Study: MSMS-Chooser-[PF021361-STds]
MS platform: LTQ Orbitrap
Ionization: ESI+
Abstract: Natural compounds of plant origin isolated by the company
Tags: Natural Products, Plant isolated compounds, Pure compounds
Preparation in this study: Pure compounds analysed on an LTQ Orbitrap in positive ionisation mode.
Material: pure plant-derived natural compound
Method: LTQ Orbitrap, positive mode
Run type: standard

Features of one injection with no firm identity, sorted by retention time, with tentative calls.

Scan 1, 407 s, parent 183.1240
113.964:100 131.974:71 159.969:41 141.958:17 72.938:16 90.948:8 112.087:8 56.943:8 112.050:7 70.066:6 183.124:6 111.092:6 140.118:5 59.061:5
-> C8H15N4O+; most likely C8H14N4O as [M+H]+. No structure assigned. Much of the strong signal is not assigned to this ion.

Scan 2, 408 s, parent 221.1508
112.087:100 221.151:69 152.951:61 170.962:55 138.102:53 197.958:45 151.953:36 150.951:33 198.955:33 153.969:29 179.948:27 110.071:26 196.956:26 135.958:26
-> Ion formula probably C10H17N6+. A better scan would help confirm this. Much of the strong signal is not assigned to this ion.

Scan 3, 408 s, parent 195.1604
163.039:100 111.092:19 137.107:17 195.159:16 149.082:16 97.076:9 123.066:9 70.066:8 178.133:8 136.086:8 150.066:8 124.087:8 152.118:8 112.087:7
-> Ion formula probably C10H19N4+. Much of the strong signal is not assigned to this ion.

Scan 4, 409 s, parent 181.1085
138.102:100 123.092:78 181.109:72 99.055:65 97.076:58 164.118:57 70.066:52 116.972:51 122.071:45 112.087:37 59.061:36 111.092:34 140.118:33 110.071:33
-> C8H13N4O+; most likely C8H12N4O as [M+H]+. No structure assigned. (p = 0.82).
Peaks:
- 59.061 C2H7N2+
- 70.066 C4H8N+
- 97.076 C5H9N2+ loss of C3H4N2O
- 99.055 C4H7N2O+ loss of C4H6N2
- 110.071 C5H8N3+ loss of C3H5NO
- 111.092 C6H11N2+ loss of C2H2N2O
- 112.087 C5H10N3+ loss of C3H3NO
- 122.071 C6H8N3+ loss of C2H5NO
- 123.092 C7H11N2+ loss of CH2N2O
- 138.102 C7H12N3+ loss of HNCO
- 181.109 C8H13N4O+ precursor

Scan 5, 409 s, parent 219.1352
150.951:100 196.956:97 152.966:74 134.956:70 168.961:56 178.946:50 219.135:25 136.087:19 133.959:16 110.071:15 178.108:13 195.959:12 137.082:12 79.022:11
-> Ion formula probably C10H15N6+. The call may need more than this one scan. Much of the strong signal is not assigned to this ion.

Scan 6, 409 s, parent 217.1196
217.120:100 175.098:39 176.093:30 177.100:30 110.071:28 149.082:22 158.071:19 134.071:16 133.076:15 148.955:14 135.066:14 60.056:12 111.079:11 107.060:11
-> Ion formula probably C10H13N6+. (p = 0.74).
Peaks:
- 107.060 C6H7N2+
- 110.071 C5H8N3+
- 133.076 C8H9N2+ loss of C2H4N4
- 134.071 C7H8N3+ loss of C3H5N3
- 135.066 C6H7N4+ loss of C4H6N2
- 149.082 C7H9N4+ loss of C3H4N2
- 158.071 C9H8N3+ loss of CH5N3
- 175.098 C9H11N4+ loss of CH2N2
- 176.093 C8H10N5+ loss of C2H3N
- 217.120 C10H13N6+ precursor

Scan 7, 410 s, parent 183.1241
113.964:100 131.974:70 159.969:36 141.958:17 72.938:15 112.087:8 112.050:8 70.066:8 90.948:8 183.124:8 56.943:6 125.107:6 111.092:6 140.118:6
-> C8H15N4O+; most likely C8H14N4O as [M+H]+. No structure assigned. Much of the strong signal is not assigned to this ion.

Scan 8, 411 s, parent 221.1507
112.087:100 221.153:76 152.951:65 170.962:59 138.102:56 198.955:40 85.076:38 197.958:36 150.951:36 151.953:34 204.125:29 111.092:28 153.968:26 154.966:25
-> Ion formula probably C10H17N6+.

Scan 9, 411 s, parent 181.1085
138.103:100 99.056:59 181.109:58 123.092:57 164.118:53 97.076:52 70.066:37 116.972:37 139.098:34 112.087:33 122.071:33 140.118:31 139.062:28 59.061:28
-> C8H13N4O+; most likely C8H12N4O as [M+H]+. No structure assigned. (p = 0.83).
Peaks:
- 59.061 C2H7N2+
- 70.066 C4H8N+
- 97.076 C5H9N2+ loss of C3H4N2O
- 99.056 C4H7N2O+ loss of C4H6N2
- 112.087 C5H10N3+ loss of C3H3NO
- 122.071 C6H8N3+ loss of C2H5NO
- 123.092 C7H11N2+ loss of CH2N2O
- 138.103 C7H12N3+ loss of HNCO
- 139.062 C5H7N4O+ loss of C3H6
- 139.098 C6H11N4+ loss of C2H2O
- 181.109 C8H13N4O+ precursor

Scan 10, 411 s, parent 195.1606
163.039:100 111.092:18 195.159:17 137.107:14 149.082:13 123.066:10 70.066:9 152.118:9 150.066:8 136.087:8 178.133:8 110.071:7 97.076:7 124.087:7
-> Ion formula probably C10H19N4+. Much of the strong signal is not assigned to this ion.

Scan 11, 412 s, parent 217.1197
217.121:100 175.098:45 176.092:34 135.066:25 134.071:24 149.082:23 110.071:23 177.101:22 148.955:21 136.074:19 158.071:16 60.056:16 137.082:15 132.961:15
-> Ion formula probably C10H13N6+. (p = 0.74).
Peaks:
- 110.071 C5H8N3+
- 134.071 C7H8N3+ loss of C3H5N3
- 135.066 C6H7N4+ loss of C4H6N2
- 137.082 C6H9N4+ loss of C4H4N2
- 149.082 C7H9N4+ loss of C3H4N2
- 158.071 C9H8N3+ loss of CH5N3
- 175.098 C9H11N4+ loss of CH2N2
- 176.092 C8H10N5+ loss of C2H3N
- 217.121 C10H13N6+ precursor

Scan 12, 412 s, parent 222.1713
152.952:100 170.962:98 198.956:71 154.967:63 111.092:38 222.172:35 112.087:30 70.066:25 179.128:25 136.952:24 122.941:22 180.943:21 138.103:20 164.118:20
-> C11H20N5+; most likely C11H19N5 as [M+H]+. No structure assigned. Much of the strong signal is not assigned to this ion.

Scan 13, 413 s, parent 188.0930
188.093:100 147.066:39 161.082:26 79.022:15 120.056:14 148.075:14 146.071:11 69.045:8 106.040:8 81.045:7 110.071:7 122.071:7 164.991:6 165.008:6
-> Composition C9H10N5+; not identified further. A better scan would help confirm this. (p = 0.95).
Peaks:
- 69.045 C3H5N2+
- 81.045 C4H5N2+
- 106.040 C5H4N3+ loss of C4H6N2
- 110.071 C5H8N3+ loss of C4H2N2
- 120.056 C6H6N3+ loss of C3H4N2
- 122.071 C6H8N3+ loss of C3H2N2
- 146.071 C8H8N3+ loss of CH2N2
- 147.066 C7H7N4+ loss of C2H3N
- 161.082 C8H9N4+ loss of HCN
- 188.093 C9H10N5+ precursor

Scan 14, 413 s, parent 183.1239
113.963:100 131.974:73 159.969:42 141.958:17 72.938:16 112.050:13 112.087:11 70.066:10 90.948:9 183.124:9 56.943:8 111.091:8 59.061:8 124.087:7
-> C8H15N4O+; most likely C8H14N4O as [M+H]+. No structure assigned. Much of the strong signal is not assigned to this ion.

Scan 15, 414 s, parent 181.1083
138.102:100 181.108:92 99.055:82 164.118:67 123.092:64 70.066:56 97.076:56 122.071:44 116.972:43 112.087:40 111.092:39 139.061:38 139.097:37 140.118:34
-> C8H13N4O+; most likely C8H12N4O as [M+H]+. No structure assigned. (p = 0.83).
Peaks:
- 70.066 C4H8N+
- 97.076 C5H9N2+ loss of C3H4N2O
- 99.055 C4H7N2O+ loss of C4H6N2
- 111.092 C6H11N2+ loss of C2H2N2O
- 112.087 C5H10N3+ loss of C3H3NO
- 122.071 C6H8N3+ loss of C2H5NO
- 123.092 C7H11N2+ loss of CH2N2O
- 138.102 C7H12N3+ loss of HNCO
- 139.061 C5H7N4O+ loss of C3H6
- 139.097 C6H11N4+ loss of C2H2O
- 181.108 C8H13N4O+ precursor

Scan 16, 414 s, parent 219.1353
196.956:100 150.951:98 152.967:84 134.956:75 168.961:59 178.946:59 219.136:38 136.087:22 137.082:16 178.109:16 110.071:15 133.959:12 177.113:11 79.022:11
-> Ion formula probably C10H15N6+. A better scan would help confirm this. Much of the strong signal is not assigned to this ion.

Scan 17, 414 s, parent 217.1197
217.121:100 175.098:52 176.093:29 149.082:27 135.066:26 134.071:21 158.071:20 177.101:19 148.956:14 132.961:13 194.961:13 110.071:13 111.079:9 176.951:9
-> Ion formula probably C10H13N6+. (p = 0.74).
Peaks:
- 110.071 C5H8N3+
- 134.071 C7H8N3+ loss of C3H5N3
- 135.066 C6H7N4+ loss of C4H6N2
- 149.082 C7H9N4+ loss of C3H4N2
- 158.071 C9H8N3+ loss of CH5N3
- 175.098 C9H11N4+ loss of CH2N2
- 176.093 C8H10N5+ loss of C2H3N
- 217.121 C10H13N6+ precursor

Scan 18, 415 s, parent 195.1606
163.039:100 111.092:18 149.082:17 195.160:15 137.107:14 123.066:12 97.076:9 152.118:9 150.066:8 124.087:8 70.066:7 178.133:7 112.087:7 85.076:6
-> Ion formula probably C10H19N4+. Much of the strong signal is not assigned to this ion.

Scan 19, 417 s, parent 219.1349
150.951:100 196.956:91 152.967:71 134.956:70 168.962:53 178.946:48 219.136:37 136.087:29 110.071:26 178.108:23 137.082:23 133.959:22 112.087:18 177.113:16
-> Ion formula probably C10H15N6+. A better scan would help confirm this. Much of the strong signal is not assigned to this ion.

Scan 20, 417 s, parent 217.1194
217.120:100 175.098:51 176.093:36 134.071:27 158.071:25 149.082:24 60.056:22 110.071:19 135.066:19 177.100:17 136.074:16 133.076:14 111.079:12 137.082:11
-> Ion formula probably C10H13N6+. (p = 0.81).
Peaks:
- 110.071 C5H8N3+
- 133.076 C8H9N2+ loss of C2H4N4
- 134.071 C7H8N3+ loss of C3H5N3
- 135.066 C6H7N4+ loss of C4H6N2
- 137.082 C6H9N4+ loss of C4H4N2
- 149.082 C7H9N4+ loss of C3H4N2
- 158.071 C9H8N3+ loss of CH5N3
- 175.098 C9H11N4+ loss of CH2N2
- 176.093 C8H10N5+ loss of C2H3N
- 217.120 C10H13N6+ precursor

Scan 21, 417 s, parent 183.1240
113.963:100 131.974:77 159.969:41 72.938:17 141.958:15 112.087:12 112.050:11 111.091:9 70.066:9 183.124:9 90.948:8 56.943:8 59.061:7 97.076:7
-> C8H15N4O+; most likely C8H14N4O as [M+H]+. No structure assigned. Much of the strong signal is not assigned to this ion.

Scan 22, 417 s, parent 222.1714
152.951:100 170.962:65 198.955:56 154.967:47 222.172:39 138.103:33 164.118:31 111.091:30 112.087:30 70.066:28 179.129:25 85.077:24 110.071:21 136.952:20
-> C11H20N5+; most likely C11H19N5 as [M+H]+. No structure assigned.

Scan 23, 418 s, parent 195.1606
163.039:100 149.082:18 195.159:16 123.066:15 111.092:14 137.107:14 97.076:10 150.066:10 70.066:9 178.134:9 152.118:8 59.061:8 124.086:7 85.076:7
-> Ion formula probably C10H19N4+. Much of the strong signal is not assigned to this ion.

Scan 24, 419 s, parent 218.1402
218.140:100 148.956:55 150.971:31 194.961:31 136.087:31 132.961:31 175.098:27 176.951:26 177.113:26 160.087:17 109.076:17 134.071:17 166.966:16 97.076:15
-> Ion formula probably C11H16N5+. A better scan would help confirm this. (p = 0.87).
Peaks:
- 97.076 C5H9N2+
- 109.076 C6H9N2+
- 134.071 C7H8N3+ loss of C4H8N2
- 136.087 C7H10N3+ loss of C4H6N2
- 160.087 C9H10N3+ loss of C2H6N2
- 175.098 C9H11N4+ loss of C2H5N
- 218.140 C11H16N5+ precursor

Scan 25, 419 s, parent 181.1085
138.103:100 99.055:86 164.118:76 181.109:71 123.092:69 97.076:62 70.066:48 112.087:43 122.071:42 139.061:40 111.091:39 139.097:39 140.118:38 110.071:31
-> C8H13N4O+; most likely C8H12N4O as [M+H]+. No structure assigned. (p = 0.83).
Peaks:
- 70.066 C4H8N+
- 97.076 C5H9N2+ loss of C3H4N2O
- 99.055 C4H7N2O+ loss of C4H6N2
- 110.071 C5H8N3+ loss of C3H5NO
- 111.091 C6H11N2+ loss of C2H2N2O
- 112.087 C5H10N3+ loss of C3H3NO
- 122.071 C6H8N3+ loss of C2H5NO
- 123.092 C7H11N2+ loss of CH2N2O
- 138.103 C7H12N3+ loss of HNCO
- 139.061 C5H7N4O+ loss of C3H6
- 139.097 C6H11N4+ loss of C2H2O
- 181.109 C8H13N4O+ precursor

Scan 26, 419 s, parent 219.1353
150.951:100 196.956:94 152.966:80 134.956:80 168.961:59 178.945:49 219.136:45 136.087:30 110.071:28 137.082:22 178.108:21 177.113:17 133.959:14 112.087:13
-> Ion formula probably C10H15N6+. A better scan would help confirm this. Much of the strong signal is not assigned to this ion.

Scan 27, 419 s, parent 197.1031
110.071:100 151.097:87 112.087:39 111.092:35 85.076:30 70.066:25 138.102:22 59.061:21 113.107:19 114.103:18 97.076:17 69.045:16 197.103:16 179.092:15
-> Ion formula probably C8H13N4O2+. (p = 0.88).
Peaks:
- 59.061 C2H7N2+
- 69.045 C3H5N2+
- 70.066 C4H8N+
- 85.076 C4H9N2+
- 97.076 C5H9N2+
- 110.071 C5H8N3+ loss of C3H5NO2
- 111.092 C6H11N2+ loss of C2H2N2O2
- 112.087 C5H10N3+ loss of C3H3NO2
- 113.107 C6H13N2+ loss of C2N2O2
- 114.103 C5H12N3+ loss of C3HNO2
- 138.102 C7H12N3+ loss of CHNO2
- 151.097 C7H11N4+ loss of CH2O2
- 179.092 C8H11N4O+ loss of H2O
- 197.103 C8H13N4O2+ precursor

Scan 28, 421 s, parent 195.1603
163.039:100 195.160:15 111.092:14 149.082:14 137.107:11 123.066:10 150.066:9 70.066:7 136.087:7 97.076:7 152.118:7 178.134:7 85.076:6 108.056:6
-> Ion formula probably C10H19N4+. Much of the strong signal is not assigned to this ion.

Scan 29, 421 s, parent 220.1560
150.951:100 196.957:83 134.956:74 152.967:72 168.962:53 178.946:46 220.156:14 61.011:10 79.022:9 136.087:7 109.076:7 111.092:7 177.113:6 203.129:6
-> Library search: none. Formula: undetermined. By mass alone: 111.092 C6H11N2+, 109.076 C6H9N2+.
